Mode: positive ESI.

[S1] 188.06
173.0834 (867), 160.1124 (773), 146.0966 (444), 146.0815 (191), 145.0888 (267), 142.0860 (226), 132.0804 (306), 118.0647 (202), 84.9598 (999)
By mass alone: 142.0860 C7H12NO2+. No formula scored well. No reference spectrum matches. Observed at 8.5 min.

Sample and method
Source given for the study: environmental samples
Acquired on: Q Exactive
Study design: Non-targeted LC-MS/MS of dissolved organic matter extracted from coral reef seawater collected during a cruise across several reef sites. The design compares reef water samples from different sites, with system blanks as controls.
Preparation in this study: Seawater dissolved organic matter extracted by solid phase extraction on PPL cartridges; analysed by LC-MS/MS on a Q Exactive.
Extract: PPL solid phase extraction
Material: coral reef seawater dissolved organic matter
Setting: coral reef
Data set: Coral Reef DOM - HRAMP
Keywords: Coral reef, DOM, Dissolved Organic Matter, Environmental Metabolomics
